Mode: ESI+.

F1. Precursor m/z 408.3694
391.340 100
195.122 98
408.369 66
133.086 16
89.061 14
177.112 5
Tentatively 2-[2-[2-(2-tetradecoxyethoxy)ethoxy]ethoxy]ethanol, CCCCCCCCCCCCCCOCCOCCOCCOCCO or a related isomer (C22H46O5, [M+NH4]+). Likely class: Organooxygen compounds. Observed at 2.7 min.
Chance of each structure for C22H46O5 [M+NH4]+: 2-[2-[2-(2-tetradecoxyethoxy)ethoxy]ethoxy]ethanol, CCCCCCCCCCCCCCOCCOCCOCCOCCO, p=51%; other, p=49%
Assigned peaks: 195.122 C8H19O5+; 391.340 C22H47O5+ loss of NH3; 408.369 C22H50NO5+ (precursor)

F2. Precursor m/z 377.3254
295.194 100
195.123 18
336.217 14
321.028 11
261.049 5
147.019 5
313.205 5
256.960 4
Ion formula probably C21H45O5+. A better scan would help confirm this. Observed at 2.2 min.

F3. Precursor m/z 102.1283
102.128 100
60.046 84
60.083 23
Ion formula probably C6H16N+. Observed at 2.1 min.

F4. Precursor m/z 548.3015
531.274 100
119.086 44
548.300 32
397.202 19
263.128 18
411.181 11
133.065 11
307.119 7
Likely formula C33H38O6 ([M+NH4]+, ion C33H42NO6+). Observed at 2.2 min.
Assigned peaks: 119.086 C9H11+; 133.065 C9H9O+; 263.128 C15H19O4+; 307.119 C16H19O6+; 397.202 C24H29O5+; 411.181 C24H27O6+; 531.274 C33H39O6+ loss of NH3; 548.300 C33H42NO6+ (precursor)

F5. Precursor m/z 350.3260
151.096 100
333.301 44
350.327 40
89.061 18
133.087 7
Tentatively 2-[2-(2-tridecoxyethoxy)ethoxy]ethanol, CCCCCCCCCCCCCOCCOCCOCCO or a related isomer (C19H40O4, [M+NH4]+). Likely class: Organooxygen compounds. Observed at 2.3 min.
Chance of each structure for C19H40O4 [M+NH4]+: 2-[2-(2-tridecoxyethoxy)ethoxy]ethanol, CCCCCCCCCCCCCOCCOCCOCCO, p=51%; other, p=49%
Assigned peaks: 151.096 C6H15O4+; 333.301 C19H41O4+ loss of NH3; 350.327 C19H44NO4+ (precursor)

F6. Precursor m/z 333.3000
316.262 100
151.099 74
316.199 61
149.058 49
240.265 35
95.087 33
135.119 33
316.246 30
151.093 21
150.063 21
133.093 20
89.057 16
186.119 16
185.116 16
Ion formula probably C19H41O4+. A better scan would help confirm this. Observed at 2.2 min.

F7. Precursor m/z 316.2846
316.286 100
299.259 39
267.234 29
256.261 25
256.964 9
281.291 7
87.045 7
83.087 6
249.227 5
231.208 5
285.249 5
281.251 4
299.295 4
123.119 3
Ion formula C18H38NO3+; adduct and structure open. A better scan would help confirm this. Observed at 2.1 min.

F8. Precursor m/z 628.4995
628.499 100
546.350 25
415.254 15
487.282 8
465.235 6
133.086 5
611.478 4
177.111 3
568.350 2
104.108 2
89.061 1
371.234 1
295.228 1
Ion formula probably C32H70NO10+. Observed at 2.4 min.

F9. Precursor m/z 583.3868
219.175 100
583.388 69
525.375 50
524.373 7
Ion formula probably C33H51N4O5+. Observed at 2.5 min.
Chance of each structure for C33H47N3O5 [M+NH4]+: CC(C)(C)c1cc(Cn2c(=O)[nH]c(=O)n(Cc3cc(C(C)(C)C)c(O)c(C(C)(C)C)c3)c2=O)cc(C(C)(C)C)c1O, p=46%; other, p=54%
Assigned peaks: 219.175 C15H23O+; 583.388 C33H51N4O5+ (precursor)

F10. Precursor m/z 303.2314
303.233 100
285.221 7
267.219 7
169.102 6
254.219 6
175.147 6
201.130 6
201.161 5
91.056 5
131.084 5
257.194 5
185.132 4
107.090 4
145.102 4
Ion formula C20H31O2+; adduct and structure open. Observed at 2.0 min.

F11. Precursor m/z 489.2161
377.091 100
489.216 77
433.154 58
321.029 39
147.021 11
Ion formula probably C23H39O7P2+. This ion alone may not settle the call. Observed at 2.1 min.
Assigned peaks: 147.021 C5H8O3P+; 321.029 C11H15O7P2+; 377.091 C15H23O7P2+; 433.154 C19H31O7P2+ loss of C4H8; 489.216 C23H39O7P2+ (precursor)

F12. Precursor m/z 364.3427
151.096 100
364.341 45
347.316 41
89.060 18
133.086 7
Likely 2-[2-(2-tetradecoxyethoxy)ethoxy]ethanol, CCCCCCCCCCCCCCOCCOCCOCCO or a close isomer (C20H42O4, [M+NH4]+). Likely class: Organooxygen compounds. Observed at 2.7 min.
Chance of each structure for C20H42O4 [M+NH4]+: 2-[2-(2-tetradecoxyethoxy)ethoxy]ethanol, CCCCCCCCCCCCCCOCCOCCOCCO, p=72%; other, p=28%
Assigned peaks: 151.096 C6H15O4+; 347.316 C20H43O4+ loss of NH3; 364.341 C20H46NO4+ (precursor)

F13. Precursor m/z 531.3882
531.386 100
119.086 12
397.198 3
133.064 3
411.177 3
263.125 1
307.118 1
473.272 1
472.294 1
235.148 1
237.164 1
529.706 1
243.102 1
Likely formula C27H56O8 ([M+Na]+, ion C27H56NaO8+). Likely class: Organooxygen compounds. This ion alone may not settle the call. Observed at 2.0 min.
Assigned peaks: 119.086 C9H11+; 237.164 C18H21+; 531.386 C27H56NaO8+ (precursor)

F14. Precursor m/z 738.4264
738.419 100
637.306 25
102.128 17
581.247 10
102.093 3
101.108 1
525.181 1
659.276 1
Candidate ion formulas, none certain: C35H64NO15+ 0.40. Low-mass fragments fit 102.128 C6H16N+, 101.108 C5H13N2+. Observed at 2.6 min.

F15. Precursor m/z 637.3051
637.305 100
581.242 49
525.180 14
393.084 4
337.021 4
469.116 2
Ion formula probably C33H51O8P2+. This ion alone may not settle the call. Observed at 2.7 min.
Assigned peaks: 469.116 C21H27O8P2+; 525.180 C25H35O8P2+; 581.242 C29H43O8P2+ loss of C4H8; 637.305 C33H51O8P2+ (precursor)

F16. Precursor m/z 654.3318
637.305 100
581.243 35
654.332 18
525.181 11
Tentatively CC(C)(C)c1ccc(OP2(=O)OCC3(CO2)COP(=O)(Oc2ccc(C(C)(C)C)cc2C(C)(C)C)OC3)c(C(C)(C)C)c1 (C33H50O8P2, [M+NH4]+). Observed at 2.5 min.
Chance of each structure for C33H50O8P2 [M+NH4]+: CC(C)(C)c1ccc(OP2(=O)OCC3(CO2)COP(=O)(Oc2ccc(C(C)(C)C)cc2C(C)(C)C)OC3)c(C(C)(C)C)c1, p=63%; other, p=37%
Assigned peaks: 525.181 C25H35O8P2+; 581.243 C29H43O8P2+ loss of C4H11N; 637.305 C33H51O8P2+ loss of NH3; 654.332 C33H54NO8P2+ (precursor)

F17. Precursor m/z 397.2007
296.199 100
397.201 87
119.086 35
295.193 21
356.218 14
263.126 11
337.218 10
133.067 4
Ion formula probably C24H29O5+. A better scan would help confirm this. Observed at 2.2 min.

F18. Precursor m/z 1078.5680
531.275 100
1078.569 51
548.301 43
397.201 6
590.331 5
Ion formula probably C66H80NO12+. This ion alone may not settle the call. Much of the strong signal is not assigned to this ion. Observed at 2.2 min.

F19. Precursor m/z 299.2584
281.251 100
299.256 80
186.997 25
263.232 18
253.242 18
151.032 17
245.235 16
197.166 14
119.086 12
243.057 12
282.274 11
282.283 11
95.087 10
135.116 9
No annotation. Observed at 2.9 min.

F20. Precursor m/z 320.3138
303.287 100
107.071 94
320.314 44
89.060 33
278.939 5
Neutral losses: NH3 to 303.287. Low-mass fragments fit 107.071 C4H11O3+, 89.060 C4H9O2+. Possible markers: 89.060 (polyethylene glycol unit). Observed at 2.8 min.

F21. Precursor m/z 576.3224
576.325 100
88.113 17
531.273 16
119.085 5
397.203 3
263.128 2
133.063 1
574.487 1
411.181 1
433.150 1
Low-mass fragments fit 119.085 C9H11+, 88.113 C5H14N+. Observed at 2.1 min.

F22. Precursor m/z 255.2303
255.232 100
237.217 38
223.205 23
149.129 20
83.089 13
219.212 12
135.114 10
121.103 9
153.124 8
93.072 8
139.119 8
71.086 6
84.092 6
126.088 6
Ion formula C16H31O2+; adduct and structure open. A better scan would help confirm this. Observed at 2.2 min.

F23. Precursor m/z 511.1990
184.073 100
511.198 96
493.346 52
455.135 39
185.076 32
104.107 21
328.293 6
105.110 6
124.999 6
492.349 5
Neutral losses: C4H8 to 455.135. Low-mass fragments fit 104.107 C5H14NO+. Possible markers: 104.107 (choline). Observed at 2.1 min.

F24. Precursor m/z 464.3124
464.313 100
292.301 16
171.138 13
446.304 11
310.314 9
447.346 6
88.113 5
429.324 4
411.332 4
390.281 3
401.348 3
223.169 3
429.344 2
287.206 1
Probably LPE O-18:2, C23H46NO6P, as [M+H]+. A better scan would help confirm this. Observed at 2.2 min.
Assigned peaks: 88.113 C5H14N+; 171.138 C10H19O2+; 223.169 C14H23O2+; 292.301 C20H38N+; 446.304 C23H45NO5P+ loss of H2O; 464.313 C23H47NO6P+ (precursor)

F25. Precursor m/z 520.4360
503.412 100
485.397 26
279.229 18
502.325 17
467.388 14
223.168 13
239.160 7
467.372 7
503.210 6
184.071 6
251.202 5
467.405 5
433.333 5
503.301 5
Candidate ion formulas, none certain: C32H58NO4+ 0.83. Top candidate: [M+NH4]+ of C32H54O4. Assuming C32H58NO4+: assigned ions: 503.412 C32H55O4+, 485.397 C32H53O3+, 467.388 C32H51O2+, 433.333 C27H45O4+, 251.202 C16H27O2+. Neutral losses: NH3 to 503.412, H2O + NH3 to 485.397. Observed at 2.9 min.

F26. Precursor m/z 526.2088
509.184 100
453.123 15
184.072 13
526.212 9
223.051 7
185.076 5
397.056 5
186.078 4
Candidate ion formulas, none certain: C32H29N3NaO3+ 0.12. Neutral losses: NH3 to 509.184. Observed at 2.2 min.

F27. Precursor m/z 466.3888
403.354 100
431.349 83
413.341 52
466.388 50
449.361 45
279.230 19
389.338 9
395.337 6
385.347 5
Ion formula probably C28H52NO4+. The call may need more than this one scan. Observed at 2.0 min.

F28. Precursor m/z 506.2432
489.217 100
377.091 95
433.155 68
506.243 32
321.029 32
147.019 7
Likely formula C23H38O7P2 ([M+NH4]+, ion C23H42NO7P2+). Observed at 2.1 min.
Chance of each structure for C23H38O7P2 [M+NH4]+: CC(C)(C)c1cc(C(C)(C)C)c(OP2OCC3(CO2)COP(=O)(O)OC3)c(C(C)(C)C)c1 (in silico), p=18%; other, p=82%
Assigned peaks: 321.029 C11H15O7P2+; 377.091 C15H23O7P2+; 433.155 C19H31O7P2+ loss of C4H11N; 489.217 C23H39O7P2+ loss of NH3; 506.243 C23H42NO7P2+ (precursor)

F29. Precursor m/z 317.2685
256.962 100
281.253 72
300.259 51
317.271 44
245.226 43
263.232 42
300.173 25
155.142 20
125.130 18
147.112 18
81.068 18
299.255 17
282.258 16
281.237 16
Likely formula C18H36O4 ([M+H]+, ion C18H37O4+). Observed at 2.8 min.

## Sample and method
Run type: pooled QC
Method: positive mode
Study: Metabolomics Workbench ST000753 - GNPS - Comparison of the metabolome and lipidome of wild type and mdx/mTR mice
